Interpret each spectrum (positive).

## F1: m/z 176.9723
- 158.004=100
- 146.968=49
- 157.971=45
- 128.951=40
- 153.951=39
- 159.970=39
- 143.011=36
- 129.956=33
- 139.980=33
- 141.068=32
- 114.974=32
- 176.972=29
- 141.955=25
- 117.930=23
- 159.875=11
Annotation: Ion formula probably CH7O6P2+. This scan alone may not settle the call. Some main peaks are unassigned, so the spectrum may be mixed. Observed at 48 s.

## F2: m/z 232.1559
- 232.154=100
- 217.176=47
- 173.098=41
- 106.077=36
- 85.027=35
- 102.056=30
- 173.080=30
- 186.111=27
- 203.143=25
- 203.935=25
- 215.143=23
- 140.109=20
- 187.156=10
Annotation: Ion formula C11H22NO4+; adduct and structure open. This scan alone may not settle the call. Observed at 48 s.

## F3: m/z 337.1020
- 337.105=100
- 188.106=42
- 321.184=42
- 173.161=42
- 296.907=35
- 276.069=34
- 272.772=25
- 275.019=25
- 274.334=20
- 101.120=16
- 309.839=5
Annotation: Ion formula C18H18NaO5+; adduct and structure open. This ion alone may not settle the call. Some main peaks are unassigned, so the spectrum may be mixed. Observed at 51 s.

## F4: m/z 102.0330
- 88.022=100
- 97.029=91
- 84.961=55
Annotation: Ion formula probably C7H4N+. May be an in-source fragment. Some main peaks are unassigned, so the spectrum may be mixed. Observed at 53 s.

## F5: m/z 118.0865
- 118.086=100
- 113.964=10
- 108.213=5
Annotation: Ion formula probably C5H12NO2+. This scan alone may not settle the call. Observed at 54 s.

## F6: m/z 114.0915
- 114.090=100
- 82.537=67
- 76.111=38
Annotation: Ion formula probably C6H12NO+. This scan alone may not settle the call. Some main peaks are unassigned, so the spectrum may be mixed. Observed at 55 s.

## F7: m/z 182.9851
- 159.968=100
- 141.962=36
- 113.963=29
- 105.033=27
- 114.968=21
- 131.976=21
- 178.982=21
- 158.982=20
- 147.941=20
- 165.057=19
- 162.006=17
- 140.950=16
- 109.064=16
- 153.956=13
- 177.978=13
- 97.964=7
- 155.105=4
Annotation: Reads as inorganic or metal-containing ion. This scan alone may not settle the call. Confidence 0.78. Observed at 56 s.

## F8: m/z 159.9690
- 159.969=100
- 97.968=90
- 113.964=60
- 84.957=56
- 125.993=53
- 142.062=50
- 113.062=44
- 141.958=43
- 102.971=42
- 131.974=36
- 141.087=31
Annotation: Ion formula probably C4H2NO4S+. This scan alone may not settle the call. Observed at 59 s.

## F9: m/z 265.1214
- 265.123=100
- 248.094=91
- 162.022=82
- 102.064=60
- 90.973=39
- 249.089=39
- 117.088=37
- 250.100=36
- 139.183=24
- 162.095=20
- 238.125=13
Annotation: Ion formula probably C10H21N2O4S+. This scan alone may not settle the call. Confidence 0.78. Observed at 63 s.
Fragment ions: 162.022 = C5H8NO3S+; 162.095 = C7H16NOS+; 248.094 = C10H18NO4S+ (NH3 lost); 249.089 = C9H17N2O4S+ (CH4 lost); 265.123 = C10H21N2O4S+ precursor

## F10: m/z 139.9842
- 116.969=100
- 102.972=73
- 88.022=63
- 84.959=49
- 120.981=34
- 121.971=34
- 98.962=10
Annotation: Reads as inorganic or metal-containing ion. Confidence 0.80. Observed at 67 s.

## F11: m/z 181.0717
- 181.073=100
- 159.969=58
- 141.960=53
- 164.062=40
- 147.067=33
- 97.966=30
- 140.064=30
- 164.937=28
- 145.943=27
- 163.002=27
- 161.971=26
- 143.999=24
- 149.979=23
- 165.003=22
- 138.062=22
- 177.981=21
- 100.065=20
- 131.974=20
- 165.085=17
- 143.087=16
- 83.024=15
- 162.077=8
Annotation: Ion formula probably C7H9N4O2+. This spectrum alone may not be enough to confirm it. Some main peaks are unassigned, so the spectrum may be mixed. Observed at 74 s.

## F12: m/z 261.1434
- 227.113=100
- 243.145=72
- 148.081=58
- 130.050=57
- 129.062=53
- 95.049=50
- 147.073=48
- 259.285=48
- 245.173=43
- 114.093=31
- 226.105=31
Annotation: Ion formula probably C11H21N2O5+. This scan alone may not settle the call. Observed at 76 s.

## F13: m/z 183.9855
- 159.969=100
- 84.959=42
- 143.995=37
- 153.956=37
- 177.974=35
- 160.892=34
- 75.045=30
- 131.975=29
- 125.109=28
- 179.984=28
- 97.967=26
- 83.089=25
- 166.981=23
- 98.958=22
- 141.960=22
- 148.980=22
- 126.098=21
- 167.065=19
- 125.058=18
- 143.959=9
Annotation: Reads as inorganic or metal-containing ion. This scan alone may not settle the call. Confidence 0.77. Observed at 82 s.

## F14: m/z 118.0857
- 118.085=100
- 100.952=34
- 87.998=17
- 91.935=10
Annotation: Ion formula probably C5H12NO2+. This scan alone may not settle the call. Observed at 85 s.

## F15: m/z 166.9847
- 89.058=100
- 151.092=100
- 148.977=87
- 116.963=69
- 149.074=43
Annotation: Reads as inorganic or metal-containing ion. This scan alone may not settle the call. Confidence 0.57. Observed at 87 s.

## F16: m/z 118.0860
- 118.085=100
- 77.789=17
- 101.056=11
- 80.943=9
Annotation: Ion formula probably C5H12NO2+. This scan alone may not settle the call. Observed at 89 s.

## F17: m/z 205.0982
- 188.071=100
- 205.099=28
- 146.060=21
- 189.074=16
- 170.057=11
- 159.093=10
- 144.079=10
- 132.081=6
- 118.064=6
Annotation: [M+H]+ of C11H12N2O2, probably Tryptophan, NC(Cc1c[nH]c2ccccc12)C(=O)O. Class: Indoles and derivatives. Confidence 0.82. Observed at 89 s.
Fragment ions: 118.064 = C8H8N+ from *c1c[nH]c2ccccc12; 132.081 = C9H10N+ from *Cc1c[nH]c2ccccc12; 144.079 = C10H10N+ (CH3NO2 lost); 146.060 = C9H8NO+ (C2H5NO lost); 159.093 = C10H11N2+ tryptophan immonium; 188.071 = C11H10NO2+ (NH3 lost); 205.099 = C11H13N2O2+ precursor
Possible structures for C11H12N2O2 [M+H]+ (probability): Tryptophan, NC(Cc1c[nH]c2ccccc12)C(=O)O, p=0.82; other, p=0.18

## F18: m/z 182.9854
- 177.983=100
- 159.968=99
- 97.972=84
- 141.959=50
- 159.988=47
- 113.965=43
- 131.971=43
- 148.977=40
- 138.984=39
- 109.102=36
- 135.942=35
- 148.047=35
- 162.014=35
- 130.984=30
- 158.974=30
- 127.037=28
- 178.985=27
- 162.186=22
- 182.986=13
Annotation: Reads as inorganic or metal-containing ion. This scan alone may not settle the call. Confidence 0.78. Observed at 89 s.

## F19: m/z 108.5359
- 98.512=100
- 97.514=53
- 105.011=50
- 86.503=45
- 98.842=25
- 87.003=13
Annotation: Reads as inorganic or metal-containing ion. This scan alone may not settle the call. Confidence 0.74. Observed at 89 s.

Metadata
Source: Homo sapiens
Acquired on: maXis
Study design: Skin swabs from healthy volunteers were collected weekly over 9 weeks while beauty product use was stopped, then a set of common products was applied, then normal routines resumed. The study asks how personal care products change skin chemistry and how long their ingredients persist.
Time: week 0.5
Method: C18 positive ESI, maXis Q-TOF
Material: skin swab, Armpit
Clinical group: healthy
Treatment: personal products before study
Title: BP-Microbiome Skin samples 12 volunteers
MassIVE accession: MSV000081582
